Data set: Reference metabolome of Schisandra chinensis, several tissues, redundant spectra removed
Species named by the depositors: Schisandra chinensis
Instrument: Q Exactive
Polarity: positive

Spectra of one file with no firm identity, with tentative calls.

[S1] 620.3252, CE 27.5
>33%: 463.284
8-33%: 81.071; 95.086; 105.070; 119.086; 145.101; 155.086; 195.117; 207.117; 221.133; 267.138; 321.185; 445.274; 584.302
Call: Low-mass fragments fit 155.086 C12H11+, 145.101 C11H13+, 119.086 C9H11+, 105.070 C8H9+, 95.086 C7H11+.

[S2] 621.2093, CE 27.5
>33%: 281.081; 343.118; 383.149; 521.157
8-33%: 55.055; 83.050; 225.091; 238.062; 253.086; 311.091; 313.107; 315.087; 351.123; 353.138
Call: Ranked ion formulas (unconfirmed): C35H34NaO9+ (88% of fragment height). Low-mass fragments fit 83.050 C5H7O+.

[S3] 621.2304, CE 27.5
>33%: 319.115 [C15H20NaO6+]; 325.104 [C17H18NaO5+]; 621.231 [precursor]
8-33%: 204.076; 294.086
<8%: 259.094 [C13H16NaO4+]; 326.108
Call: Tentative composition C32H38NaO11+.

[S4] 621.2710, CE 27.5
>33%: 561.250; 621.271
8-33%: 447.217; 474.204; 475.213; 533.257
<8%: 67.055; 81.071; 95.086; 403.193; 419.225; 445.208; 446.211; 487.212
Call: Ranked ion formulas (unconfirmed): C36H37N4O6+ (84% of fragment height). Mass differences fit C2H4O2 to 561.250, C6H10O4 to 475.213. Low-mass fragments fit 95.086 C7H11+.

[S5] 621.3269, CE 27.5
>33%: 67.055 [C5H7+]; 79.055 [C6H7+]; 81.034 [C5H5O+]; 81.071 [C6H9+]; 91.055 [C7H7+]; 95.050 [C6H7O+]; 193.122 [C12H17O2+]; 211.133 [C12H19O3+]; 621.326 [precursor]
8-33%: 83.086 [C6H11+]; 93.070 [C7H9+]; 105.070 [C8H9+]; 109.029 [C6H5O2+]; 119.086 [C9H11+]
Call: Tentative composition C33H49O11+.

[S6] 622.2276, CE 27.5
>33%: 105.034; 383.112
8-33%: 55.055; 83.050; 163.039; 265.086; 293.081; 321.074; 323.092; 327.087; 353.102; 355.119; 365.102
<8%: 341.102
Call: Ranked ion formulas (unconfirmed): C33H36NO11+ (83% of fragment height). Low-mass fragments fit 83.050 C5H7O+.

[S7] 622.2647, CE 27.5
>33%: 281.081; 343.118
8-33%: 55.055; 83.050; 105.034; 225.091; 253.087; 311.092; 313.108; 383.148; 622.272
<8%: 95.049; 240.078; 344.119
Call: Low-mass fragments fit 95.049 C6H7O+, 83.050 C5H7O+.

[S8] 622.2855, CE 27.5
>33%: 622.286 [precursor]
8-33%: 81.071 [C6H9+]; 137.060 [C8H9O2+]; 205.086 [C12H13O3+]; 541.208 [C29H33O10+ (C2H11NO2 lost)]
<8%: 109.065 [C7H9O+]; 185.096 [C13H13O+]; 357.134 [C20H21O6+]; 419.187; 437.197; 449.198; 495.201 [C28H31O8+ (C3H13NO4 lost)]; 513.213 [C28H33O9+ (C3H11NO3 lost)]; 559.219 [C29H35O11+ (C2H9NO lost)]
Call: Tentative composition C31H44NO12+.

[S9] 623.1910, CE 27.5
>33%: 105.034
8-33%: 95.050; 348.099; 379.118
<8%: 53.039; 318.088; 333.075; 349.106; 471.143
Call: Ranked ion formulas (unconfirmed): C36H31O10+ (83% of fragment height). If right, neutral C36H30O10, [M+H]+. Under C36H31O10+: main product ions: 471.143 C28H23O7+, 379.118 C22H19O6+, 333.075 C20H13O5+, 105.034 C7H5O+, 95.050 C6H7O+, 53.039 C4H5+.

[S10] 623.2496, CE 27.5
>33%: 545.218 [C33H29N4O4+ (C2H6O3 lost)]; 605.239 [C35H33N4O6+ (H2O lost)]; 623.249 [precursor]
8-33%: 55.055 [C4H7+]; 67.055 [C5H7+]; 79.055 [C6H7+]; 81.071 [C6H9+]; 91.055 [C7H7+]; 93.070 [C7H9+]; 95.086 [C7H11+]; 105.070 [C8H9+]; 499.213; 573.212; 606.242
Call: Ion C35H35N4O7+, likely [M+H]+ of C35H34N4O7; structure open.

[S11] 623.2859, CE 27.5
>33%: 623.286 [precursor]
8-33%: 533.255 [C33H33N4O3+ (C3H6O3 lost)]; 605.275 [C36H37N4O5+ (H2O lost)]
<8%: 69.074; 419.226 [C30H29NO+•]; 431.178; 433.200; 445.198; 447.219 [C29H27N4O+ (C7H12O5 lost)]; 458.210; 459.217 [C29H31O5+ (C7H8N4O lost)]; 460.226; 518.230 [C29H32N3O6+ (C7H7N lost)]; 563.264
Call: Tentative composition C36H39N4O6+.

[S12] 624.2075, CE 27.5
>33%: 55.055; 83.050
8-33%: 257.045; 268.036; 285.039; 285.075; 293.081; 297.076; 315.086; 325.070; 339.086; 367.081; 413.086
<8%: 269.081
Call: Unknown.

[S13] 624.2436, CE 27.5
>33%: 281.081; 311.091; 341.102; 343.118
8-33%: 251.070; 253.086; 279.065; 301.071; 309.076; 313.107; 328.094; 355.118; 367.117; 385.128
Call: Ranked ion formulas (unconfirmed): C33H38NO11+ (93% of fragment height).

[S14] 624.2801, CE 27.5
>33%: 105.034 [C7H5O+]; 345.133
8-33%: 53.039 [C4H5+]; 55.055 [C4H7+]; 83.050 [C5H7O+]; 95.050 [C6H7O+]; 225.090; 253.086 [C16H13O3+]; 281.081 [C17H13O4+]; 313.107 [C18H17O5+]; 385.164 [C22H25O6+]; 504.279
<8%: 298.083; 427.176 [C24H27O7+ (C10H15NO3 lost)]
Call: Tentative composition C34H42NO10+.

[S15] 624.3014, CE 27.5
>33%: 83.050 [C5H7O+]; 145.065 [C10H9O+]; 527.264 [C30H39O8+ (CH7NO4 lost)]; 589.264 [C31H41O11+ (H2O + NH3 lost)]
8-33%: 81.071 [C6H9+]; 91.055 [C7H7+]; 107.086 [C8H11+]; 117.070 [C9H9+]; 119.086 [C9H11+]; 135.081 [C9H11O+]; 147.081 [C10H11O+]; 163.076 [C10H11O2+]; 463.232 [C25H35O8+ (C6H11NO4 lost)]; 467.242 [C28H35O6+ (C3H11NO6 lost)]
Call: Tentative composition C31H46NO12+.

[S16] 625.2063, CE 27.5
>33%: 105.034 [C7H5O+]
8-33%: 53.040 [C4H5+]; 95.050 [C6H7O+]; 266.057; 281.080; 309.076 [C18H13O5+]; 310.083; 341.103 [C19H17O6+]; 353.139 [C21H21O5+]; 381.133 [C22H21O6+]
<8%: 294.052; 321.113 [C20H17O4+]
Call: Tentative composition C36H33O10+.

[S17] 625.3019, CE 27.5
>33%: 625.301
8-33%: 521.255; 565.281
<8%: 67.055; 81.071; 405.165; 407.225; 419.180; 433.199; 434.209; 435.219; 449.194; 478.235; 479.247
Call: Mass differences fit C2H4O2 to 565.281. Low-mass fragments fit 81.071 C6H9+.

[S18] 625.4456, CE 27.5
>33%: 67.055 [C5H7+]; 69.071 [C5H9+]; 79.055 [C6H7+]; 81.071 [C6H9+]; 91.055 [C7H7+]; 93.070 [C7H9+]; 95.086 [C7H11+]; 97.065 [C6H9O+]; 105.070 [C8H9+]; 119.086 [C9H11+]; 131.086 [C10H11+]; 275.201 [C18H27O2+]; 607.435 [C39H59O5+ (H2O lost)]; 625.446 [precursor]
Call: Tentative composition C39H61O6+.

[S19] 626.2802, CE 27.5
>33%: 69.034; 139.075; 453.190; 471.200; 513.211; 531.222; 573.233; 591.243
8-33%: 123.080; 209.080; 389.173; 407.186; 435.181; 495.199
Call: Mass differences fit H2O + NH3 to 591.243. Low-mass fragments fit 123.080 C8H11O+.

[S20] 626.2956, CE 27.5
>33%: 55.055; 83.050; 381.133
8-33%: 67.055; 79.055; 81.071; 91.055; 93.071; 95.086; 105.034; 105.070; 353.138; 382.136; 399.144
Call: Low-mass fragments fit 105.070 C8H9+, 95.086 C7H11+, 93.071 C7H9+, 91.055 C7H7+, 83.050 C5H7O+.

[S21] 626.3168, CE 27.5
>33%: 471.238; 531.259 [C29H39O9+ (C2H9NO3 lost)]
8-33%: 109.065 [C7H9O+]; 143.086 [C11H11+]; 145.101 [C11H13+]; 263.143 [C19H19O+]; 443.241; 453.227; 513.248 [C29H37O8+ (C2H11NO4 lost)]; 529.280 [C30H41O8+ (CH7NO4 lost)]; 532.262; 547.290 [C30H43O9+ (CH5NO3 lost)]; 549.269 [C29H41O10+ (C2H7NO2 lost)]; 573.269 [C31H41O10+ (2 H2O + NH3 lost)]
Call: Tentative composition C31H48NO12+.

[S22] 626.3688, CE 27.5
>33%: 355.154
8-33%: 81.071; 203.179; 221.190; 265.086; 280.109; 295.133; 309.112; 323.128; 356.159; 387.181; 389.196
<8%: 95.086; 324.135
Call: Ranked ion formulas (unconfirmed): C36H52NO8+ (87% of fragment height). Under C36H52NO8+: assigned ions: 389.196 C22H29O6+, 387.181 C22H27O6+, 355.154 C21H23O5+, 323.128 C20H19O4+, 309.112 C19H17O4+, 295.133 C19H19O3+, 265.086 C17H13O3+, 221.190 C15H25O+, 203.179 C15H23+, 95.086 C7H11+, 81.071 C6H9+.

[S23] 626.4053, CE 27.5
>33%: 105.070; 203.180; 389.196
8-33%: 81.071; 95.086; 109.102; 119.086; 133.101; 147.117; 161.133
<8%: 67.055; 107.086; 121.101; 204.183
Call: Ranked ion formulas (unconfirmed): C37H56NO7+ (86% of fragment height). Under C37H56NO7+: peaks explained: 389.196 C22H29O6+, 203.180 C15H23+, 161.133 C12H17+, 147.117 C11H15+, 133.101 C10H13+, 121.101 C9H13+, 119.086 C9H11+, 109.102 C8H13+, 107.086 C8H11+, 105.070 C8H9+, 95.086 C7H11+, 81.071 C6H9+, 67.055 C5H7+.

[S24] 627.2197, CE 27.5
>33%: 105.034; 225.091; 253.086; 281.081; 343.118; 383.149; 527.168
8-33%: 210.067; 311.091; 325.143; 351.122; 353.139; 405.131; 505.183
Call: Ranked ion formulas (unconfirmed): C29H40O13P+ (97% of fragment height); C34H36NaO10+ (97% of fragment height).

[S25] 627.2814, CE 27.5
>33%: 627.281 [precursor]
8-33%: 453.227 [C27H33O6+ (C8H6N4O lost)]; 523.270; 529.391; 540.273 [C32H36N4O4+•]; 567.260 [C33H35N4O5+ (C2H4O2 lost)]
<8%: 67.055 [C5H7+]; 79.055 [C6H7+]; 81.071 [C6H9+]; 93.071 [C7H9+]; 95.086 [C7H11+]; 105.070 [C8H9+]; 591.260 [C35H35N4O5+ (2 H2O lost)]; 609.271 [C35H37N4O6+ (H2O lost)]
Call: Ion C35H39N4O7+, likely [M+H]+ of C35H38N4O7; structure open.
Candidates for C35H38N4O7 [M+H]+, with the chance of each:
CCC1c2cc3[nH]c4c(c3C)C(=O)C(O)(C(=O)OC)c4c3nc(cc4[nH]c(cc(n2)C1C)c(C(C)=O)c4C)C(C)C3CCC(=O)O, p=0.34
other, p=0.66

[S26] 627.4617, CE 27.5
>33%: 67.055 [C5H7+]; 69.071 [C5H9+]; 79.055 [C6H7+]; 81.071 [C6H9+]; 91.055 [C7H7+]; 93.070 [C7H9+]; 95.086 [C7H11+]; 97.065 [C6H9O+]; 105.070 [C8H9+]; 119.086 [C9H11+]; 133.101 [C10H13+]; 275.201 [C18H27O2+]; 335.258 [C21H35O3+]; 609.451 [C39H61O5+ (H2O lost)]
Call: Tentative composition C39H63O6+.

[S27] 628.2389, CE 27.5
>33%: 55.055 [C4H7+]; 83.050 [C5H7O+]
8-33%: 263.071 [C17H11O3+]; 291.065 [C18H11O4+]; 319.058; 351.087 [C20H15O6+]; 379.081 [C21H15O7+]
<8%: 277.086 [C18H13O3+]; 313.070; 323.092 [C19H15O5+]
Call: Tentative composition C32H38NO12+.

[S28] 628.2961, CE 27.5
>33%: 181.086 [C10H13O3+]; 233.117 [C14H17O3+]
8-33%: 166.063 [C9H10O3+•]; 195.102 [C11H15O3+]; 202.099 [C13H14O2+•]; 203.070 [C12H11O3+]; 218.094 [C13H14O3+•]; 245.117 [C15H17O3+]; 413.196
<8%: 136.052; 148.052; 151.075 [C9H11O2+]; 216.115; 247.133 [C15H19O3+]
Call: Tentative composition C30H46NO13+.

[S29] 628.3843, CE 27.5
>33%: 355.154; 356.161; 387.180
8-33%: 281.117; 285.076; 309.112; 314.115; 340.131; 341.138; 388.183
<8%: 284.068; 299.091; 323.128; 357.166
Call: Ranked ion formulas (unconfirmed): C36H54NO8+ (92% of fragment height). Under C36H54NO8+: fragment formulas: 387.180 C22H27O6+, 355.154 C21H23O5+, 341.138 C20H21O5+, 323.128 C20H19O4+, 309.112 C19H17O4+, 299.091 C17H15O5+, 285.076 C16H13O5+, 281.117 C18H17O3+.
